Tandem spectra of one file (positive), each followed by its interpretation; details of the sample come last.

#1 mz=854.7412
[[67.0547,8] "C5H7+"; [69.0701,10] "C5H9+"; [71.0858,29] "C5H11+"; [81.0701,18] "C6H9+"; [83.0858,12] "C6H11+"; [85.1016,26] "C6H13+"; [91.9513,16]; [95.0859,49] "C7H11+"; [97.1017,8] "C7H13+"; [109.1017,44] "C8H13+"; [109.9425,5]; [123.1173,12] "C9H15+"; [155.1443,8] "C10H19O+"; [162.9325,5]; [181.1588,7] "C12H21O+"; [183.1749,70] "C12H23O+"; [184.0746,13]; [211.2048,6] "C14H27O+"; [255.1605,6] "C14H23O4+"; [277.9615,6]; [324.3882,6]; [402.4732,5]; [411.3503,15] "C25H47O4+"; [415.3821,5]; [429.1610,6]; [437.3637,14] "C27H49O4+"; [439.3794,100] "C27H51O4+"; [467.4103,9] "C29H55O4+"; [637.5425,72] "C39H73O6+"]
Call: C51H100NO8+; most likely C51H96O8 as [M+NH4]+. No structure assigned. RT = 18.7 min Energy setting: 27.5.

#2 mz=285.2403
[[57.0340,16] "C3H5O+"; [57.0706,52] "C4H9+"; [67.0550,12] "C5H7+"; [69.0704,13] "C5H9+"; [71.0860,42] "C5H11+"; [84.0100,12]; [85.1017,39] "C6H13+"; [91.9507,20]; [95.0859,29] "C7H11+ (loss of C10H22O3)"; [109.1016,28] "C8H13+ (loss of C9H20O3)"; [225.0448,16]; [285.2432,100] "C17H33O3+ precursor"]
Call: A weak lead: MG 14:0, C17H34O4, [M+H-H2O]+. RT = 18.7 min Energy setting: 27.5.

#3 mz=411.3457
[[57.0704,100] "C4H9+"; [67.0545,26] "C5H7+"; [71.0859,85] "C5H11+"; [81.0704,44] "C6H9+"; [83.0860,38] "C6H11+"; [85.1013,79] "C6H13+"; [91.9524,40]; [95.0858,93] "C7H11+"; [102.9119,19]; [109.1020,69] "C8H13+"; [127.1127,48] "C8H15O+"; [137.1335,23] "C10H17+"; [142.8386,15]; [155.1439,62] "C10H19O+"; [183.1757,26] "C12H23O+"; [279.9011,16]; [389.3551,19]; [411.3495,75] "C25H47O4+ precursor"]
Call: Best ion formula, uncertain: C25H47O4+. RT = 18.9 min Energy setting: 27.5.

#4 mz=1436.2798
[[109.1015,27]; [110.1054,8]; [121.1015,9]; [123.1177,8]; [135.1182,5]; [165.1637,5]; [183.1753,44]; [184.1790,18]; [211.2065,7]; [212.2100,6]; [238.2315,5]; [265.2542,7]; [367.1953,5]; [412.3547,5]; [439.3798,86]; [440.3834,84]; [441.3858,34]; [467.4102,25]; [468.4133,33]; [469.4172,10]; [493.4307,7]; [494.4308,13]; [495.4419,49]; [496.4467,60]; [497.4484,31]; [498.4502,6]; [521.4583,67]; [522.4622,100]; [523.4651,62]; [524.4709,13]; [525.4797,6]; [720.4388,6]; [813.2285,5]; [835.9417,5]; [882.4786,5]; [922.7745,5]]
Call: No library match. No confident formula. Low-mass fragments fit 123.1177 C9H15+, 121.1015 C9H13+, 109.1015 C8H13+. RT = 18.8 min Energy setting: 27.5.

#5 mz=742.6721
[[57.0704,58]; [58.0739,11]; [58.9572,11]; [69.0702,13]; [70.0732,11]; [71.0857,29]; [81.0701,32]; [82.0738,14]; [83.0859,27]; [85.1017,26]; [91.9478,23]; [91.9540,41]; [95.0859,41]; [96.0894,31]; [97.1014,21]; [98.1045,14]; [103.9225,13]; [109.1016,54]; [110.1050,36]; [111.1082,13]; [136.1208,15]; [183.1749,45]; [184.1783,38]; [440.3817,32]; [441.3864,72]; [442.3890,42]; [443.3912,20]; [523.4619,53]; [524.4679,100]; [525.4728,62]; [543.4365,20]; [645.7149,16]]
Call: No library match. Candidate ion formulas, none certain: C48H88NO4+ (score 0.43, explains 73%). Low-mass fragments fit 109.1016 C8H13+, 97.1014 C7H13+, 95.0859 C7H11+, 85.1017 C6H13+, 83.0859 C6H11+, 81.0701 C6H9+, 71.0857 C5H11+, 69.0702 C5H9+, 57.0704 C4H9+. RT = 18.8 min Energy setting: 27.5.

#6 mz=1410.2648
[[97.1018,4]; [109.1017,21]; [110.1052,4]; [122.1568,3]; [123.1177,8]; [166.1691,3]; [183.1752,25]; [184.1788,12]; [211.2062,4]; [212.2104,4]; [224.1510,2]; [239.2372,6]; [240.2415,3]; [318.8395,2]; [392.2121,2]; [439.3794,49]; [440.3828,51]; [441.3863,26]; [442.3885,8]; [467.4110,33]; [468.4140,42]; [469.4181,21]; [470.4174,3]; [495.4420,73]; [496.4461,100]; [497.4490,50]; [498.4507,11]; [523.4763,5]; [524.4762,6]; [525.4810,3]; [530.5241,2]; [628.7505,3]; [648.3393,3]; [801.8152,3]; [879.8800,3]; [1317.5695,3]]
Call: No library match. No confident formula. Low-mass fragments fit 123.1177 C9H15+, 109.1017 C8H13+. RT = 18.8 min Energy setting: 27.5.

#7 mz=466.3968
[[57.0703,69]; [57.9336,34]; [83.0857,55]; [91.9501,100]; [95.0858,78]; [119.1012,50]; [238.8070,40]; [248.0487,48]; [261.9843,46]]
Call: Best ion formula, uncertain: C29H53O4+. The selected precursor is its M+1 isotope peak. RT = 18.9 min Energy setting: 27.5.

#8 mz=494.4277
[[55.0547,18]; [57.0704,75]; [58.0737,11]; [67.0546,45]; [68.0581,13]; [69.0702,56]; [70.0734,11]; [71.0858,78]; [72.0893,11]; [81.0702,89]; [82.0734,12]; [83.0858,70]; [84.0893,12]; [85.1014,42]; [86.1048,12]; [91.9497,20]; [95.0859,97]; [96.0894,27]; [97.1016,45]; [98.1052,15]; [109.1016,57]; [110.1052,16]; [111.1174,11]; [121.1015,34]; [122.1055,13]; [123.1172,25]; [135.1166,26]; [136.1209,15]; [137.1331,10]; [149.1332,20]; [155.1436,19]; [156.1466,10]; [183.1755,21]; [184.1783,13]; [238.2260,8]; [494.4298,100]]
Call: Best ion formula, uncertain: C31H57O4+. RT = 18.8 min Energy setting: 27.5.

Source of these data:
Organism or sample type: Mus musculus
Mass spectrometer: Thermo Q Exactive Orbitrap
Treatment: vehicle
Medium: linoleic acid-enriched diet
Material: blood plasma
Sample metadata: diet: LA; chromatography: Reversed phase; Thermo Acclaim C30 (150 x 2.1mm,3um)
Project: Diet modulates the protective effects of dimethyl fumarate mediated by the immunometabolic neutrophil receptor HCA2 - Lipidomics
